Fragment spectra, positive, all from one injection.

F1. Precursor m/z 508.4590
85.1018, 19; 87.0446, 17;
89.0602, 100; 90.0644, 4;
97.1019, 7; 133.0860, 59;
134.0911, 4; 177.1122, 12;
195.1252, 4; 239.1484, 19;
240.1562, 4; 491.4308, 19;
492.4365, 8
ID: Tentatively 2-[2-[2-[2-(2-octadecoxyethoxy)ethoxy]ethoxy]ethoxy]ethanol, CCCCCCCCCCCCCCCCCCOCCOCCOCCOCCOCCO or a related isomer (C28H58O6, [M+NH4]+). Likely class: Organooxygen compounds. RT = 425 s.
Chance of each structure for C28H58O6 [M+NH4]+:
- 2-[2-[2-[2-(2-octadecoxyethoxy)ethoxy]ethoxy]ethoxy]ethanol, CCCCCCCCCCCCCCCCCCOCCOCCOCCOCCOCCO: 0.59
- something else: 0.41
Peaks:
- 491.4308 = C28H59O6+ (loss of NH3)
- 239.1484 = C10H23O6+
- 97.1019 = C7H13+
- 87.0446 = C4H7O2+
- 85.1018 = C6H13+

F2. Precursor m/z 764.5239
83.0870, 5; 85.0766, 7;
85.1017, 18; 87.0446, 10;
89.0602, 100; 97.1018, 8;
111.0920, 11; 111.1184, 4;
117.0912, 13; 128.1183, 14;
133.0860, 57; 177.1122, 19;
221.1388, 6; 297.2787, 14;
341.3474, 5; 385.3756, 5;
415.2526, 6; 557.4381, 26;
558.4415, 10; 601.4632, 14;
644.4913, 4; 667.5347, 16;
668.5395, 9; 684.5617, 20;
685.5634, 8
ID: Small ions: 133.0860 C6H13O3+, 128.1183 C6H14N3+, 117.0912 C6H13O2+, 111.0920 C6H11N2+, 97.1018 C7H13+, 89.0602 C4H9O2+, 87.0446 C4H7O2+, 85.1017 C6H13+, 85.0766 C4H9N2+. Often a marker: 133.0860 (polyethylene glycol unit), 89.0602 (polyethylene glycol unit); isomers are possible. RT = 425 s

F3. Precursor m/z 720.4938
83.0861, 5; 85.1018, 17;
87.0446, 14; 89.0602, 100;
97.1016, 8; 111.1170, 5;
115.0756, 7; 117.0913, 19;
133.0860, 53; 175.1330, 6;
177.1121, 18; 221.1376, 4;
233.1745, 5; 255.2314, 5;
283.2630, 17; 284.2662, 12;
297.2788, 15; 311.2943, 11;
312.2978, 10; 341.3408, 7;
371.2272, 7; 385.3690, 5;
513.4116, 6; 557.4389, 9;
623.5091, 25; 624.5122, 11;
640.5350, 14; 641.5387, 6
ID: Small ions: 133.0860 C6H13O3+, 117.0913 C6H13O2+, 115.0756 C6H11O2+, 97.1016 C7H13+, 89.0602 C4H9O2+, 87.0446 C4H7O2+, 85.1018 C6H13+, 83.0861 C6H11+. Often a marker: 133.0860 (polyethylene glycol unit), 89.0602 (polyethylene glycol unit); isomers are possible. RT = 426 s

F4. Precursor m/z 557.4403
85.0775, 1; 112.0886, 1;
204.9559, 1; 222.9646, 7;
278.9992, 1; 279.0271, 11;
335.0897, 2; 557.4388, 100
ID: Ion formula probably C30H62NaO7+. Another ion of the same compound would help confirm this. RT = 427 s

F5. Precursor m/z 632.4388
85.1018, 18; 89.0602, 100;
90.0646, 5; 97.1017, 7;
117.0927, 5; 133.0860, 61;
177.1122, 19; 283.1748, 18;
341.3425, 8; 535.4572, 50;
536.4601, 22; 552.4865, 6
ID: Small ions: 133.0860 C6H13O3+, 97.1017 C7H13+, 89.0602 C4H9O2+, 85.1018 C6H13+. Often a marker: 133.0860 (polyethylene glycol unit), 89.0602 (polyethylene glycol unit); isomers are possible. RT = 427 s

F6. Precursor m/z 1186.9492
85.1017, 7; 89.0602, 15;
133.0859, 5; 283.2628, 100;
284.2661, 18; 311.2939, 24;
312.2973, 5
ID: Small ions: 89.0602 C4H9O2+, 85.1017 C6H13+. Often a marker: 89.0602 (polyethylene glycol unit); isomers are possible. RT = 438 s

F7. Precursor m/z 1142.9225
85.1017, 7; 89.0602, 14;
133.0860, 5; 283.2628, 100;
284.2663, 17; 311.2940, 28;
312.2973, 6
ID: Small ions: 89.0602 C4H9O2+, 85.1017 C6H13+. RT = 454 s

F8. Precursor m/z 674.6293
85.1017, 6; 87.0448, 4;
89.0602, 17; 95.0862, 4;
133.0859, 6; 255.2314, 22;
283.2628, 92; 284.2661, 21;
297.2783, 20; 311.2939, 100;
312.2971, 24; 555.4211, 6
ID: Formula candidates: C40H84NO6+, score 0.72. If right, neutral C40H80O6, [M+NH4]+. Under C40H84NO6+: peaks explained: 311.2939 C20H39O2+, 297.2783 C19H37O2+, 283.2628 C18H35O2+, 255.2314 C16H31O2+, 95.0862 C7H11+, 87.0448 C4H7O2+, 85.1017 C6H13+. RT = 462 s

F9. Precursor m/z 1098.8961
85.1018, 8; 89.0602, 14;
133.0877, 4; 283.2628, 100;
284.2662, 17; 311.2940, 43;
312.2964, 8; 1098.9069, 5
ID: Small ions: 89.0602 C4H9O2+, 85.1018 C6H13+. RT = 463 s

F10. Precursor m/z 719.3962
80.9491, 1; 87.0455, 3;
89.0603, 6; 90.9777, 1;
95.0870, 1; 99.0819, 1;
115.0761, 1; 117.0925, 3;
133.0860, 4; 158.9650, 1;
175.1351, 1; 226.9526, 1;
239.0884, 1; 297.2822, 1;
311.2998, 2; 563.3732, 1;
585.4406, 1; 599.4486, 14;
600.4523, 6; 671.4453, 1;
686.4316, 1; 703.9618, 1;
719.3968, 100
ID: Small ions: 133.0860 C6H13O3+, 115.0761 C6H11O2+, 89.0603 C4H9O2+. Often a marker: 133.0860 (polyethylene glycol unit), 89.0603 (polyethylene glycol unit); isomers are possible. RT = 464 s

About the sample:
Listed for the study as a whole: Homo sapiens, environmental samples
Mass spectrometer: Orbitrap (Q-Exactive)
Study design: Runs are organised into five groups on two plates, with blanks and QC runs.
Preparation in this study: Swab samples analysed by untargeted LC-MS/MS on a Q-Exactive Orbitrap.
Sample metadata: material: swab
